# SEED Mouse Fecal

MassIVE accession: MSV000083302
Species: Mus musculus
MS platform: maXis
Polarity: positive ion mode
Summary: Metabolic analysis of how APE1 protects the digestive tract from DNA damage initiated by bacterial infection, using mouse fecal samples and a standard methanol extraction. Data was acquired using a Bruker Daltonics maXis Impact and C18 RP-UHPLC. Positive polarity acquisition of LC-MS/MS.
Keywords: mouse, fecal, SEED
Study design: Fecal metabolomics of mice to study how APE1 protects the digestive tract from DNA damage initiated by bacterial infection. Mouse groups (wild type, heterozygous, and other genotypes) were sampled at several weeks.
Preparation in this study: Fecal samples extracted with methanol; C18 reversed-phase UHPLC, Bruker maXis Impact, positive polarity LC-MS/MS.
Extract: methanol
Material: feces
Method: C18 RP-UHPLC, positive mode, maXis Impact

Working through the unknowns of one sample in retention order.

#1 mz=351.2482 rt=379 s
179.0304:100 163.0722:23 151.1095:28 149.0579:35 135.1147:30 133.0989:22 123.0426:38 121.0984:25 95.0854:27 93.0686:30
Ion formula C21H35O4+; adduct and structure open. A better scan would help confirm this. Some main peaks are unassigned, so the spectrum may be mixed.

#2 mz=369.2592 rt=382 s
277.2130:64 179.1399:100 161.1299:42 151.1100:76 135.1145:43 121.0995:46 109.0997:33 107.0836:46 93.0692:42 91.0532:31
Ion formula C21H37O5+; adduct and structure open. Likely class: Fatty Acyls. Estimated probability 1.00.
Assigned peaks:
  91.0532 C7H7+
  93.0692 C7H9+
  107.0836 C8H11+
  109.0997 C8H13+
  121.0995 C9H13+
  151.1100 C10H15O+
  277.2130 C18H29O2+ (loss of C3H8O3)

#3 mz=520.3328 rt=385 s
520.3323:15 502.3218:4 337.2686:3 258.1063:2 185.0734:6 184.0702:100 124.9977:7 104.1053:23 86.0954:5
Best ion formula, uncertain: C26H51NO7P+. A better scan would help confirm this.

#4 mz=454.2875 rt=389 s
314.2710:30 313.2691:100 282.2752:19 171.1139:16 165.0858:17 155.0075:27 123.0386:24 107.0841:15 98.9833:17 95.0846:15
Best ion formula, uncertain: C21H45NO7P+.

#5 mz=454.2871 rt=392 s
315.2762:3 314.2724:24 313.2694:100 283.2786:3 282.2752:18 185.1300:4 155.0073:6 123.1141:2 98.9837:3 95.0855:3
A weak lead: LPE 16:0, C21H44NO7P, [M+H]+. Estimated probability 0.63.
Assigned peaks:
  282.2752 C18H36NO+
  313.2694 C19H37O3+

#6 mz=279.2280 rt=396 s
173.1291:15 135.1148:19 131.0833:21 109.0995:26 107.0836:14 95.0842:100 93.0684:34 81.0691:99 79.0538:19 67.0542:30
Ion formula C18H31O2+; adduct and structure open. Likely class: Fatty Acyls. A better scan would help confirm this. Estimated probability 0.98.
Assigned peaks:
  67.0542 C5H7+
  79.0538 C6H7+
  81.0691 C6H9+
  93.0684 C7H9+
  95.0842 C7H11+
  107.0836 C8H11+
  109.0995 C8H13+
  135.1148 C10H15+

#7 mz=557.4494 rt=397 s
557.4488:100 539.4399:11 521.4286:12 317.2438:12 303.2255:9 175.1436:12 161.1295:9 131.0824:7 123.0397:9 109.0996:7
Best ion formula, uncertain: C36H61O4+. A better scan would help confirm this.

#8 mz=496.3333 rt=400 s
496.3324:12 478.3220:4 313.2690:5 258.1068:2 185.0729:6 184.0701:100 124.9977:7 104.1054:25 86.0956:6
Ion formula C24H51NO7P+; adduct and structure open. A better scan would help confirm this.

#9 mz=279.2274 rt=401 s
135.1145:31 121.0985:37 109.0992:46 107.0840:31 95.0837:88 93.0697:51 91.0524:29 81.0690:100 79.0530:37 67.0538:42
Best ion formula, uncertain: C18H31O2+. A better scan would help confirm this. Estimated probability 0.83.
Assigned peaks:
  67.0538 C5H7+
  79.0530 C6H7+
  81.0690 C6H9+
  91.0524 C7H7+
  93.0697 C7H9+
  95.0837 C7H11+
  107.0840 C8H11+
  109.0992 C8H13+

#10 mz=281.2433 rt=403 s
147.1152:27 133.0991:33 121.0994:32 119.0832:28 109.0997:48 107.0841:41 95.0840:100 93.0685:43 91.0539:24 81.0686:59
Best ion formula, uncertain: C18H33O2+. A better scan would help confirm this. Estimated probability 0.88.
Assigned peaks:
  81.0686 C6H9+
  91.0539 C7H7+
  93.0685 C7H9+
  95.0840 C7H11+
  107.0841 C8H11+
  109.0997 C8H13+
  121.0994 C9H13+
  133.0991 C10H13+
  147.1152 C11H15+

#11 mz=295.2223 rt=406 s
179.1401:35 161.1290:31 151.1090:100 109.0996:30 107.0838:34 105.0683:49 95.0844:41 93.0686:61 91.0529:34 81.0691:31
Ion formula C18H31O3+; adduct and structure open. Likely class: Fatty Acyls. Estimated probability 1.00.
Assigned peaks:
  81.0691 C6H9+
  91.0529 C7H7+
  93.0686 C7H9+
  95.0844 C7H11+
  105.0683 C8H9+
  107.0838 C8H11+
  109.0996 C8H13+

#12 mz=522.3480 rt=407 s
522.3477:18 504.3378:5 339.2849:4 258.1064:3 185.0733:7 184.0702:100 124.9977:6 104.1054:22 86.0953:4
Ion formula C26H53NO7P+; adduct and structure open.

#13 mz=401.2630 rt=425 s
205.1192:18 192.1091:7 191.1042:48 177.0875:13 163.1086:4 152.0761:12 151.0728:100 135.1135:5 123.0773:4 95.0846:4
Best ion formula, uncertain: C25H37O4+. A better scan would help confirm this. Some main peaks are unassigned, so the spectrum may be mixed.

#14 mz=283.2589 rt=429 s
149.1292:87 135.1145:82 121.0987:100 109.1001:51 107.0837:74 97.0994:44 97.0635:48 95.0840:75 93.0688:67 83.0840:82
C18H35O2+; most likely C18H34O2 as [M+H]+. No structure assigned. Likely class: Fatty Acyls. Estimated probability 0.85.
Assigned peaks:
  83.0840 C6H11+
  93.0688 C7H9+
  95.0840 C7H11+
  97.0635 C6H9O+
  97.0994 C7H13+
  107.0837 C8H11+
  109.1001 C8H13+

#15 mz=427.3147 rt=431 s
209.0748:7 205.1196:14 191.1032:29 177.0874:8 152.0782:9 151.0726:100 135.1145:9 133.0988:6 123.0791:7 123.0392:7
Best ion formula, uncertain: C28H43O3+. A better scan would help confirm this. Some main peaks are unassigned, so the spectrum may be mixed.
